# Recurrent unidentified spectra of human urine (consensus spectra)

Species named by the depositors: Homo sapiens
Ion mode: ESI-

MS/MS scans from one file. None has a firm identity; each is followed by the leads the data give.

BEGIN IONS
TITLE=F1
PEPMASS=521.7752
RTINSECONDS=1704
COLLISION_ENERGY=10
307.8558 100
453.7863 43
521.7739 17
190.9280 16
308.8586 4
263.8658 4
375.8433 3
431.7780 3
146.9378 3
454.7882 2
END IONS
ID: Reads as inorganic or metal-containing ion.

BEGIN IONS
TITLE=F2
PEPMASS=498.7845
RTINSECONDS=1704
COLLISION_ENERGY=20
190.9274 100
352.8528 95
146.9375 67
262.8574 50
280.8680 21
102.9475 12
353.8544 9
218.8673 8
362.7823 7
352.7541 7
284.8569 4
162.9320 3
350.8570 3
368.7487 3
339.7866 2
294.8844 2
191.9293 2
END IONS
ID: Reads as inorganic or metal-containing ion.

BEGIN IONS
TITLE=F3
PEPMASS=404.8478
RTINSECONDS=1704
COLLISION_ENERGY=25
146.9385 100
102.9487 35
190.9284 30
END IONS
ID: Reads as inorganic or metal-containing ion.

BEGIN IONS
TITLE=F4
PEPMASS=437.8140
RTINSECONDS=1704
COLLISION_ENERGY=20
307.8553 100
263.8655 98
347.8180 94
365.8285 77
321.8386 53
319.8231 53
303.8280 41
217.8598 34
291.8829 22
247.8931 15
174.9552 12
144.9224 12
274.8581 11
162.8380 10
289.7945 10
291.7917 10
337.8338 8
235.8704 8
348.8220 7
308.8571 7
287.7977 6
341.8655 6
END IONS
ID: Reads as inorganic or metal-containing ion. This scan alone may not settle the call.

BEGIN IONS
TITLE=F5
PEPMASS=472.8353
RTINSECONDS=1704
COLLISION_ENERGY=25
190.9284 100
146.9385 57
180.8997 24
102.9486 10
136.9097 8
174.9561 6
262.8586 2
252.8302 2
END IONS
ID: Reads as inorganic or metal-containing ion. This scan alone may not settle the call.

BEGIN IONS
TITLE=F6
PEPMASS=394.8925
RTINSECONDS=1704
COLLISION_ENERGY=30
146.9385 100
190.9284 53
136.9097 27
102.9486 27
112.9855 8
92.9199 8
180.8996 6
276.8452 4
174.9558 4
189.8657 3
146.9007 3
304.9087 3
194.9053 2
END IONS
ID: Reads as inorganic or metal-containing ion.

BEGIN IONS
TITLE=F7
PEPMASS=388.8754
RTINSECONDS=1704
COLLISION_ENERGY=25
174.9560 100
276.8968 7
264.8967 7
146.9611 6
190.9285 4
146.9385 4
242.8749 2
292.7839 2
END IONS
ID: Reads as inorganic or metal-containing ion. This scan alone may not settle the call.

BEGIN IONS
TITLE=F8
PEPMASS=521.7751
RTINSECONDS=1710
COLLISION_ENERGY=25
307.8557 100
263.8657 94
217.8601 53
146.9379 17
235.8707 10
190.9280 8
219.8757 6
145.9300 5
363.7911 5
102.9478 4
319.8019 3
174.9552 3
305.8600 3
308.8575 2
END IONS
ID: Reads as inorganic or metal-containing ion.

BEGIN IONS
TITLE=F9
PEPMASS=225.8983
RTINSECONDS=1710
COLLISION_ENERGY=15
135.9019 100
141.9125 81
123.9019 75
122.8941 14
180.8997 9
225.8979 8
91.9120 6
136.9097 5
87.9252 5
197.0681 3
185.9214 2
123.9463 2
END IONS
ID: Reads as inorganic or metal-containing ion.

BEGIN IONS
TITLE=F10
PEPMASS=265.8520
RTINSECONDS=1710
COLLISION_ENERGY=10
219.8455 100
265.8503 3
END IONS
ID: Reads as inorganic or metal-containing ion. This scan alone may not settle the call.

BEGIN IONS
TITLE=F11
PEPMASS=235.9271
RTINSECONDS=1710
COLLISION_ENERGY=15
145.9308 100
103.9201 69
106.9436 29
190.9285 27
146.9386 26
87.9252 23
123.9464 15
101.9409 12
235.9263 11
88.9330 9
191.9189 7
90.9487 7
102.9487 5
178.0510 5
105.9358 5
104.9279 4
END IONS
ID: Reads as inorganic or metal-containing ion.

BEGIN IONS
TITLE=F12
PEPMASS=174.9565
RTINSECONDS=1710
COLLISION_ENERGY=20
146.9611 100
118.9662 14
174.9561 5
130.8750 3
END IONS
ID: Likely calcium adduct ion: CaC3H3O6-.

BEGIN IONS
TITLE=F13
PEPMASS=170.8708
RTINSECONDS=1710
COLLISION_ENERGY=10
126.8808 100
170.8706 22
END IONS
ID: Reads as inorganic or metal-containing ion. This scan alone may not settle the call.

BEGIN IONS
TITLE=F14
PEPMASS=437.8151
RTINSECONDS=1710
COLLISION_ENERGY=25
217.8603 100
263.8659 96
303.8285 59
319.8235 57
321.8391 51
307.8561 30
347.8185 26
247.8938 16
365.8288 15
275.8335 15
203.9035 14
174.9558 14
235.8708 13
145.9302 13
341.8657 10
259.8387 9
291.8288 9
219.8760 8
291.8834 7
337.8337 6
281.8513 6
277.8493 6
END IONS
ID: Reads as inorganic or metal-containing ion.

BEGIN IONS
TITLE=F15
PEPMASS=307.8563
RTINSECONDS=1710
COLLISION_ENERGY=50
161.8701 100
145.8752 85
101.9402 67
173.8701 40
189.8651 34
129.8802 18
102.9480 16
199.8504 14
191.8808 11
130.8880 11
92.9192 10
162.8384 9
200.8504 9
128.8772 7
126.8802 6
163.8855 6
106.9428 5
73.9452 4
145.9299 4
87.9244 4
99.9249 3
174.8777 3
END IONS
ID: Reads as inorganic or metal-containing ion. This scan alone may not settle the call.

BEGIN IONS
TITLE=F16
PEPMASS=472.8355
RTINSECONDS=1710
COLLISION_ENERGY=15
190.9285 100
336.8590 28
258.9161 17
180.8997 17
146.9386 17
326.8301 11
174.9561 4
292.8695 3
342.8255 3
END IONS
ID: Reads as inorganic or metal-containing ion.

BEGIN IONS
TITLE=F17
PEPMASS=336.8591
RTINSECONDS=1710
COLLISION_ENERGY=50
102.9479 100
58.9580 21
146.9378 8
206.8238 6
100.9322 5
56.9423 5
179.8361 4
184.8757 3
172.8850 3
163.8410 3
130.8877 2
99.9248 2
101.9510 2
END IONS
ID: Reads as inorganic or metal-containing ion.

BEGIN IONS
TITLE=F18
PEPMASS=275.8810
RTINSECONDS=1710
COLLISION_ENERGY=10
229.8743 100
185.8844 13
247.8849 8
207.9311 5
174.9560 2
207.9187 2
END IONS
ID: Reads as inorganic or metal-containing ion.

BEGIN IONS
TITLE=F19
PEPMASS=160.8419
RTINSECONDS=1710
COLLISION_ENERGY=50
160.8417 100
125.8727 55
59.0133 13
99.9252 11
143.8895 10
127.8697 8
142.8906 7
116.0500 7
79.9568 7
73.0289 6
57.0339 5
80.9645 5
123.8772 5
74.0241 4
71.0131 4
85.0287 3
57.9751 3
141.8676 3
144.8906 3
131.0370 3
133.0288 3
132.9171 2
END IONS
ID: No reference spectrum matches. No confident formula.

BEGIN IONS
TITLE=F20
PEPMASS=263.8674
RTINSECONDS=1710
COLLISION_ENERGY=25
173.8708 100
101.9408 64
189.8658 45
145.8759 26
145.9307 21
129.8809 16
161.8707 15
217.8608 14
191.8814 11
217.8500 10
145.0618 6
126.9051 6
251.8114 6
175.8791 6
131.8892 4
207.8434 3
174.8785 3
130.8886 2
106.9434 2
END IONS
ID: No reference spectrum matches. No confident formula. Mass differences fit CH2O2 to 217.8608, C2H2O3 to 189.8658.

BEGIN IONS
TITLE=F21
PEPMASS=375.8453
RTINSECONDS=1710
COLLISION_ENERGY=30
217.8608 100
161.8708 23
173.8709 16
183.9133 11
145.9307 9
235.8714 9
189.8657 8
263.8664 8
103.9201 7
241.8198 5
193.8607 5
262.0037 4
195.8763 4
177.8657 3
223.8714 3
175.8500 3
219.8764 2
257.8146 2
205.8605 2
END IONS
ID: Reads as inorganic or metal-containing ion.

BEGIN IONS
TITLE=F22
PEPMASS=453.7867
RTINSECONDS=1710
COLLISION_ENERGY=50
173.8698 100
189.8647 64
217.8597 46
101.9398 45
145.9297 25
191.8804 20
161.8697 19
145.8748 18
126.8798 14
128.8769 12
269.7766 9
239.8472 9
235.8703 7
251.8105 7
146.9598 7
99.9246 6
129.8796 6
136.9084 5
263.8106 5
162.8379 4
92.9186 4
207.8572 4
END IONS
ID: Reads as inorganic or metal-containing ion.
